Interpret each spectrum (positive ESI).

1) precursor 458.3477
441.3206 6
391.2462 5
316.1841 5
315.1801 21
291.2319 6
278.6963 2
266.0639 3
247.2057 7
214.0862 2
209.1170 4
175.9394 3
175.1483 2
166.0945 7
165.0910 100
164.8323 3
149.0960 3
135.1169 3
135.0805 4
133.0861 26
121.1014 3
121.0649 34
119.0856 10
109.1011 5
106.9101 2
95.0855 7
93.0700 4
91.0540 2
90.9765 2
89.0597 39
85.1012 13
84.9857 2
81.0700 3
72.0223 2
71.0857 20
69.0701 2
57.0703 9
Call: Tentatively CCCCCCCCCc1ccc(OCCOCCOCCOCCOCCO)cc1 or a related isomer (C25H44O6, [M+NH4]+). Likely class: Benzene and substituted derivatives. Elutes at 354 s.
Ranked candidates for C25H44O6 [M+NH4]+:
  CCCCCCC(C)(C)c1ccc(OCCOCCOCCOCCOCCO)cc1 0.28
  CCCCCCCCCc1ccc(OCCOCCOCCOCCOCCO)cc1 0.14
  other 0.58
Peak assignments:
  m/z 441.3206 C25H45O6+ loss of NH3
  m/z 315.1801 C16H27O6+ loss of C9H21N
  m/z 247.2057 C17H27O+
  m/z 209.1170 C12H17O3+
  m/z 165.0910 C10H13O2+
  m/z 121.0649 C8H9O+
  m/z 119.0856 C9H11+
  m/z 109.1011 C8H13+
  m/z 95.0855 C7H11+
  m/z 93.0700 C7H9+
  m/z 85.1012 C6H13+
  m/z 71.0857 C5H11+
  m/z 57.0703 C4H9+

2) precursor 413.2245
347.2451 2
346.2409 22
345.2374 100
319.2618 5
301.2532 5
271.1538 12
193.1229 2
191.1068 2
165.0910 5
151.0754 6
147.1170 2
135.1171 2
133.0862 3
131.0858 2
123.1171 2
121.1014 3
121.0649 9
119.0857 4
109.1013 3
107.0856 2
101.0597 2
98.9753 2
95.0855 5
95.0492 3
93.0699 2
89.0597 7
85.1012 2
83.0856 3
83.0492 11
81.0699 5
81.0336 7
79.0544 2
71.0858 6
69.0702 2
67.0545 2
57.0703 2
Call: Low-mass fragments fit 121.0649 C8H9O+, 89.0597 C4H9O2+, 83.0492 C5H7O+, 81.0336 C5H5O+, 71.0858 C5H11+. No confident formula. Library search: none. Elutes at 355 s.

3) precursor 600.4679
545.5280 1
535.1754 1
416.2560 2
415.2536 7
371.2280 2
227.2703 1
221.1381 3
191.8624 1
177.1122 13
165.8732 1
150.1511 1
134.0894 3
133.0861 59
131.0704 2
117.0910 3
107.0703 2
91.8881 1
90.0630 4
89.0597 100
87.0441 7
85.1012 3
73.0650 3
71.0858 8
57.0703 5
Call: [M+NH4]+ of C30H62O10; probably Polidocanol, CCCCCCCCCCCCOCCOCCOCCOCCOCCOCCOCCOCCOCCO or a near isomer. Likely class: Organooxygen compounds. Elutes at 353 s.
Ranked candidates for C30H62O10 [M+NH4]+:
  Polidocanol, CCCCCCCCCCCCOCCOCCOCCOCCOCCOCCOCCOCCOCCO 0.85
  other 0.15
Peak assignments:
  m/z 415.2536 C18H39O10+ loss of C12H27N
  m/z 177.1122 C8H17O4+
  m/z 133.0861 C6H13O3+
  m/z 89.0597 C4H9O2+
  m/z 87.0441 C4H7O2+
  m/z 71.0858 C5H11+
  m/z 57.0703 C4H9+

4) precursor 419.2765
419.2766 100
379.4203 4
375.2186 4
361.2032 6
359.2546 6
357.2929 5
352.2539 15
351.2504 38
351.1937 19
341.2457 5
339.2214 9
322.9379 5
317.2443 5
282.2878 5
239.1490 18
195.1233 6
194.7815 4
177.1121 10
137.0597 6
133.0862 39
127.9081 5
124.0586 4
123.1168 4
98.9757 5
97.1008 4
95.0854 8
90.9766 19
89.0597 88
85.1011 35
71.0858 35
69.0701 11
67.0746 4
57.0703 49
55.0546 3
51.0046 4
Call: Likely formula C23H40O5 ([M+Na]+, ion C23H40NaO5+). Another ion of the same compound would help confirm this. Elutes at 360 s.
Peak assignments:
  m/z 419.2766 precursor
  m/z 359.2546 C21H36NaO3+ loss of C2H4O2
  m/z 351.2504 C19H36NaO4+ loss of C4H4O
  m/z 341.2457 C21H34NaO2+ loss of C2H6O3
  m/z 317.2443 C19H34NaO2+ loss of C4H6O3
  m/z 195.1233 C8H19O5+
  m/z 137.0597 C8H9O2+
  m/z 123.1168 C9H15+
  m/z 97.1008 C7H13+
  m/z 95.0854 C7H11+
  m/z 85.1011 C6H13+
  m/z 71.0858 C5H11+
  m/z 69.0701 C5H9+
  m/z 57.0703 C4H9+

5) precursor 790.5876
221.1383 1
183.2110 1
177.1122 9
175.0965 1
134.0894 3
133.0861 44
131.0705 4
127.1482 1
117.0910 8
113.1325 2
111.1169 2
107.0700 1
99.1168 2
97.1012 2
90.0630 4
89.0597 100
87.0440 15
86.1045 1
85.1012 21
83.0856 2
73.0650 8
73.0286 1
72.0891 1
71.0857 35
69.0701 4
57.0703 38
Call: Likely formula C39H80O14 ([M+NH4]+, ion C39H84NO14+). Elutes at 361 s.
Ranked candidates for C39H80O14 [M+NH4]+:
  CCCCCCCCCCCCCOCCOCCOCCOCCOCCOCCOCCOCCOCCOCCOCCOCCOCCO 0.26
  CC(C)CCCCCCCCCCOCCOCCOCCOCCOCCOCCOCCOCCOCCOCCOCCOCCOCCO 0.05
  other 0.69
Peak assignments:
  m/z 177.1122 C8H17O4+
  m/z 133.0861 C6H13O3+
  m/z 117.0910 C6H13O2+
  m/z 89.0597 C4H9O2+
  m/z 87.0440 C4H7O2+
  m/z 85.1012 C6H13+
  m/z 73.0650 C4H9O+
  m/z 71.0857 C5H11+
  m/z 57.0703 C4H9+

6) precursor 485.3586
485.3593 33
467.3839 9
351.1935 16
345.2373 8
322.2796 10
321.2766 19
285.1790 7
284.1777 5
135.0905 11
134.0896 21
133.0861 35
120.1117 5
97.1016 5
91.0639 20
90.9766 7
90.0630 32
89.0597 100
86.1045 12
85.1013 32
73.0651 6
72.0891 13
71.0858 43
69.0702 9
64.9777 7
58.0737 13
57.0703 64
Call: Best ion formula, uncertain: C29H50NaO4+. Another ion of the same compound would help confirm this. Elutes at 363 s.
Peak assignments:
  m/z 485.3593 precursor
  m/z 321.2766 C19H38NaO2+ loss of C10H12O2
  m/z 97.1016 C7H13+
  m/z 85.1013 C6H13+
  m/z 73.0651 C4H9O+
  m/z 71.0858 C5H11+
  m/z 69.0702 C5H9+
  m/z 57.0703 C4H9+

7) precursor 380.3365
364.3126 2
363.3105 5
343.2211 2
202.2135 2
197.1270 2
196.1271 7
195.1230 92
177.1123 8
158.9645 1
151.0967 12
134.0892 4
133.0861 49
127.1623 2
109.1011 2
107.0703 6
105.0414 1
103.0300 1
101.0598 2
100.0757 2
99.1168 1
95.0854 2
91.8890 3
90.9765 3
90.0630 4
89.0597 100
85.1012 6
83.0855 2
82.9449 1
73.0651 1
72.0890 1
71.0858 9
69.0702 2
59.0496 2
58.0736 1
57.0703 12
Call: Tentatively 3,6,9,12-Tetraoxatetracosan-1-ol, CCCCCCCCCCCCOCCOCCOCCOCCO or a related isomer (C20H42O5, [M+NH4]+). Likely class: Organooxygen compounds. Elutes at 364 s.
Ranked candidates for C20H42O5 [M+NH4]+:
  3,6,9,12-Tetraoxatetracosan-1-ol, CCCCCCCCCCCCOCCOCCOCCOCCO 0.69
  2-[2-[2-(2-dodecan-2-yloxyethoxy)ethoxy]ethoxy]ethanol, CCCCCCCCCCC(C)OCCOCCOCCOCCO 0.09
  2-[2-[2-(2-dodecan-3-yloxyethoxy)ethoxy]ethoxy]ethanol, CCCCCCCCCC(CC)OCCOCCOCCOCCO 0.06
  other 0.16
Peak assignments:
  m/z 363.3105 C20H43O5+ loss of NH3
  m/z 195.1230 C8H19O5+ loss of C12H27N
  m/z 151.0967 C6H15O4+
  m/z 107.0703 C4H11O3+
  m/z 85.1012 C6H13+
  m/z 71.0858 C5H11+
  m/z 57.0703 C4H9+

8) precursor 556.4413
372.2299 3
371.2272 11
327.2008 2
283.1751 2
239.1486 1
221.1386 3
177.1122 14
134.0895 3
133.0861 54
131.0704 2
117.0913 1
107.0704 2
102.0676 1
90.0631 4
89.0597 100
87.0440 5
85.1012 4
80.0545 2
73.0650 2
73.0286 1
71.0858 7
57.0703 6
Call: [M+NH4]+ of C28H58O9; probably Octaethylene glycol monododecyl ether, CCCCCCCCCCCCOCCOCCOCCOCCOCCOCCOCCOCCO or a near isomer. Elutes at 354 s.
Ranked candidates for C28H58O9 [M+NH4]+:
  Octaethylene glycol monododecyl ether, CCCCCCCCCCCCOCCOCCOCCOCCOCCOCCOCCOCCO 0.73
  other 0.27
Peak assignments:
  m/z 371.2272 C16H35O9+ loss of C12H27N
  m/z 177.1122 C8H17O4+
  m/z 133.0861 C6H13O3+
  m/z 89.0597 C4H9O2+
  m/z 87.0440 C4H7O2+
  m/z 71.0858 C5H11+
  m/z 57.0703 C4H9+

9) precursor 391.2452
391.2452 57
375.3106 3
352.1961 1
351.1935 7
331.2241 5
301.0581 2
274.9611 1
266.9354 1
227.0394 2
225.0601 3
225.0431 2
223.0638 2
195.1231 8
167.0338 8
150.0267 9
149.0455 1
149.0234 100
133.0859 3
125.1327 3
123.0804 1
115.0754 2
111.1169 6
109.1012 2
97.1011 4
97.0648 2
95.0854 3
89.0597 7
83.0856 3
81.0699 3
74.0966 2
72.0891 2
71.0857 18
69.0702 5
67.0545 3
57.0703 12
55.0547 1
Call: Best ion formula, uncertain: C21H36NaO5+. Another ion of the same compound would help confirm this. Elutes at 349 s.
Peak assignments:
  m/z 391.2452 precursor
  m/z 331.2241 C19H32NaO3+ loss of C2H4O2
  m/z 195.1231 C8H19O5+ loss of C13H17Na
  m/z 167.0338 C8H7O4+
  m/z 149.0234 C8H5O3+
  m/z 111.1169 C8H15+
  m/z 97.1011 C7H13+
  m/z 71.0857 C5H11+
  m/z 69.0702 C5H9+
  m/z 57.0703 C4H9+

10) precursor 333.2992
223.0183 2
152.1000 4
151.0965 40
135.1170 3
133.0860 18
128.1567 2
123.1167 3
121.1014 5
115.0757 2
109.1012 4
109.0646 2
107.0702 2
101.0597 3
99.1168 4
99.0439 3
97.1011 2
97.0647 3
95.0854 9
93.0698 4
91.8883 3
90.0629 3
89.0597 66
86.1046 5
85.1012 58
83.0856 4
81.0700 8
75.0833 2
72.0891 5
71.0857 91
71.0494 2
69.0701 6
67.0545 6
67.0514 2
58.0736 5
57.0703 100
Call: Tentatively 2-[2-(2-tridecoxyethoxy)ethoxy]ethanol, CCCCCCCCCCCCCOCCOCCOCCO or a related isomer (C19H40O4, [M+H]+). Likely class: Organooxygen compounds. Elutes at 359 s.
Ranked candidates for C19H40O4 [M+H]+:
  2-[2-(2-tridecoxyethoxy)ethoxy]ethanol, CCCCCCCCCCCCCOCCOCCOCCO 0.63
  2-[2-[2-(11-methyldodecoxy)ethoxy]ethoxy]ethanol, CC(C)CCCCCCCCCCOCCOCCOCCO 0.04
  other 0.33
Peak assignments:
  m/z 151.0965 C6H15O4+ loss of C13H26
  m/z 121.1014 C9H13+
  m/z 109.1012 C8H13+
  m/z 99.1168 C7H15+
  m/z 95.0854 C7H11+
  m/z 93.0698 C7H9+
  m/z 85.1012 C6H13+
  m/z 83.0856 C6H11+
  m/z 81.0700 C6H9+
  m/z 71.0857 C5H11+
  m/z 69.0701 C5H9+
  m/z 67.0545 C5H7+
  m/z 57.0703 C4H9+

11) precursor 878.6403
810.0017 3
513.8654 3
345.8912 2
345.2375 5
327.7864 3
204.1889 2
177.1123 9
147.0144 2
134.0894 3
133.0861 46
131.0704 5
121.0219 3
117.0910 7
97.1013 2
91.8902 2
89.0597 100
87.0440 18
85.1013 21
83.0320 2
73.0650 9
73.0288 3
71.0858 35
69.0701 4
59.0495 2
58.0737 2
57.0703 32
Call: Tentatively CCCCCCCCCCCCCOCCOCCOCCOCCOCCOCCOCCOCCOCCOCCOCCOCCOCCOCCOCCO or a related isomer (C43H88O16, [M+NH4]+). Elutes at 360 s.
Ranked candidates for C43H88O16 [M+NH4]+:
  CCCCCCCCCCCCCOCCOCCOCCOCCOCCOCCOCCOCCOCCOCCOCCOCCOCCOCCOCCO 0.28
  CC(C)CCCCCCCCCCOCCOCCOCCOCCOCCOCCOCCOCCOCCOCCOCCOCCOCCOCCOCCO 0.07
  other 0.65
Peak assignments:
  m/z 177.1123 C8H17O4+
  m/z 133.0861 C6H13O3+
  m/z 131.0704 C6H11O3+
  m/z 117.0910 C6H13O2+
  m/z 89.0597 C4H9O2+
  m/z 87.0440 C4H7O2+
  m/z 85.1013 C6H13+
  m/z 73.0650 C4H9O+
  m/z 71.0858 C5H11+
  m/z 57.0703 C4H9+

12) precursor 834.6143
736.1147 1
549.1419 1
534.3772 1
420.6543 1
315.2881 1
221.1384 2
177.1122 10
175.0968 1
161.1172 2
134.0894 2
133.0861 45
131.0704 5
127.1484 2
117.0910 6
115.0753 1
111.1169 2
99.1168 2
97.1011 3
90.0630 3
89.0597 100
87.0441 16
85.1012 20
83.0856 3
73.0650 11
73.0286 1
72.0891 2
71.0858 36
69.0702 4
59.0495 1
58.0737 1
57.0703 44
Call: Likely formula C41H84O15 ([M+NH4]+, ion C41H88NO15+). Likely class: Organooxygen compounds. Elutes at 359 s.
Ranked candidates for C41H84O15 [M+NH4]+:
  CCCCCCCCCCCCCOCCOCCOCCOCCOCCOCCOCCOCCOCCOCCOCCOCCOCCOCCO 0.28
  CC(C)CCCCCCCCCCOCCOCCOCCOCCOCCOCCOCCOCCOCCOCCOCCOCCOCCOCCO 0.06
  other 0.66
Peak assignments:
  m/z 177.1122 C8H17O4+
  m/z 133.0861 C6H13O3+
  m/z 131.0704 C6H11O3+
  m/z 117.0910 C6H13O2+
  m/z 89.0597 C4H9O2+
  m/z 87.0441 C4H7O2+
  m/z 85.1012 C6H13+
  m/z 73.0650 C4H9O+
  m/z 71.0858 C5H11+
  m/z 57.0703 C4H9+

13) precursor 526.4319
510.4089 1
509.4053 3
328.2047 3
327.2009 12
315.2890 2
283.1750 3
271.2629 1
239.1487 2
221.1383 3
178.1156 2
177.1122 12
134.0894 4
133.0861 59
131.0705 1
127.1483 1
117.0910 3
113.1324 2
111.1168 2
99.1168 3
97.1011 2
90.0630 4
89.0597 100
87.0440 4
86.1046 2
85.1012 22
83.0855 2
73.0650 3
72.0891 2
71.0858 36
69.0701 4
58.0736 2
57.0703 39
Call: Tentatively CCCCCCCCCCCCCOCCOCCOCCOCCOCCOCCOCCO or a related isomer (C27H56O8, [M+NH4]+). Elutes at 366 s.
Ranked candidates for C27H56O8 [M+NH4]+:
  CCCCCCCCCCCCCOCCOCCOCCOCCOCCOCCOCCO 0.69
  CC(C)CCCCCCCCCCOCCOCCOCCOCCOCCOCCOCCO 0.04
  other 0.27
Peak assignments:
  m/z 327.2009 C14H31O8+ loss of C13H29N
  m/z 87.0440 C4H7O2+
  m/z 85.1012 C6H13+
  m/z 71.0858 C5H11+
  m/z 57.0703 C4H9+

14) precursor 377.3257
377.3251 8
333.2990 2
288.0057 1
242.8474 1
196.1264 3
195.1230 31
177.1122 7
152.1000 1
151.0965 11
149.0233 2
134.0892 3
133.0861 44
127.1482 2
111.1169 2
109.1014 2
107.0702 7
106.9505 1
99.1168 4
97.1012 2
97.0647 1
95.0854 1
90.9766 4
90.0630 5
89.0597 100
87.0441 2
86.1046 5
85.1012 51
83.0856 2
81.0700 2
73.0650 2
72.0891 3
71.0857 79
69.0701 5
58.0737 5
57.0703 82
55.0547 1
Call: Tentatively 2-[2-[2-(2-tridecoxyethoxy)ethoxy]ethoxy]ethanol, CCCCCCCCCCCCCOCCOCCOCCOCCO or a related isomer (C21H44O5, [M+H]+). Likely class: Organooxygen compounds. Elutes at 362 s.
Ranked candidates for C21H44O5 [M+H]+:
  2-[2-[2-(2-tridecoxyethoxy)ethoxy]ethoxy]ethanol, CCCCCCCCCCCCCOCCOCCOCCOCCO 0.58
  other 0.42
Peak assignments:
  m/z 377.3251 precursor
  m/z 195.1230 C8H19O5+ loss of C13H26
  m/z 151.0965 C6H15O4+
  m/z 107.0702 C4H11O3+
  m/z 85.1012 C6H13+
  m/z 71.0857 C5H11+
  m/z 69.0701 C5H9+
  m/z 57.0703 C4H9+

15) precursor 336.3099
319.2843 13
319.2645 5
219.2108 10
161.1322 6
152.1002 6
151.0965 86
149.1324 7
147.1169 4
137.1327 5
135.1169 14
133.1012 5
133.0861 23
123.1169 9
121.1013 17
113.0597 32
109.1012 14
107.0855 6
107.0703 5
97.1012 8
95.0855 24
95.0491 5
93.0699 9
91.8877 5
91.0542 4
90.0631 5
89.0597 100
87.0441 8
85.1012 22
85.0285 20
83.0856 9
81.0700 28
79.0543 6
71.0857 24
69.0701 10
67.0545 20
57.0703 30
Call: [M+NH4]+ of C18H38O4; probably Triethylene Glycol Monododecyl Ether, CCCCCCCCCCCCOCCOCCOCCO or a near isomer. Elutes at 366 s.
Ranked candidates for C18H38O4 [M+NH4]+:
  Triethylene Glycol Monododecyl Ether, CCCCCCCCCCCCOCCOCCOCCO 0.43
  other 0.57
Peak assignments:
  m/z 319.2843 C18H39O4+ loss of NH3
  m/z 219.2108 C16H27+ loss of C2H15NO4
  m/z 161.1322 C12H17+ loss of C6H25NO4
  m/z 151.0965 C6H15O4+ loss of C12H27N
  m/z 149.1324 C11H17+ loss of C7H25NO4
  m/z 137.1327 C10H17+ loss of C8H25NO4
  m/z 135.1169 C10H15+
  m/z 133.1012 C10H13+
  m/z 123.1169 C9H15+
  m/z 121.1013 C9H13+
  m/z 113.0597 C6H9O2+
  m/z 109.1012 C8H13+
  m/z 107.0855 C8H11+
  m/z 107.0703 C4H11O3+
  m/z 97.1012 C7H13+
  m/z 95.0855 C7H11+
  m/z 95.0491 C6H7O+
  m/z 93.0699 C7H9+
  m/z 87.0441 C4H7O2+
  m/z 85.1012 C6H13+
  m/z 85.0285 C4H5O2+
  m/z 83.0856 C6H11+
  m/z 81.0700 C6H9+
  m/z 79.0543 C6H7+
  m/z 71.0857 C5H11+
  m/z 69.0701 C5H9+
  m/z 67.0545 C5H7+
  m/z 57.0703 C4H9+

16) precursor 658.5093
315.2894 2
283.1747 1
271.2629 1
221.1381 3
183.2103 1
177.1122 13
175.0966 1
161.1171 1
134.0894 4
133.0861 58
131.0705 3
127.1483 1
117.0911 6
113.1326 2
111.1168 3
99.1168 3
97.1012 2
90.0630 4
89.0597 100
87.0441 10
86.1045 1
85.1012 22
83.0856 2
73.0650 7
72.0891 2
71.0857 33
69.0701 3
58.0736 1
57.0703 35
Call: Tentatively C13-Alcohol-10-ethoxylate, CCCCCCCCCCCCCOCCOCCOCCOCCOCCOCCOCCOCCOCCOCCO or a related isomer (C33H68O11, [M+NH4]+). Likely class: Organooxygen compounds. Elutes at 362 s.
Ranked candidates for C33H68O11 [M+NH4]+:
  C13-Alcohol-10-ethoxylate, CCCCCCCCCCCCCOCCOCCOCCOCCOCCOCCOCCOCCOCCOCCO 0.38
  CC(C)CCCCCCCCCCOCCOCCOCCOCCOCCOCCOCCOCCOCCOCCO 0.04
  other 0.58
Peak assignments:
  m/z 177.1122 C8H17O4+
  m/z 133.0861 C6H13O3+
  m/z 117.0911 C6H13O2+
  m/z 89.0597 C4H9O2+
  m/z 87.0441 C4H7O2+
  m/z 85.1012 C6H13+
  m/z 73.0650 C4H9O+
  m/z 71.0857 C5H11+
  m/z 57.0703 C4H9+

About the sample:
Sample origin: Homo sapiens
Acquired on: Q Exactive
Study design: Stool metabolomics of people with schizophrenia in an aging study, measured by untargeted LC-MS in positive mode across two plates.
Method: positive mode, Q Exactive
Material: stool
Clinical group: schizophrenia
Dataset: Schizophrenia and aging study
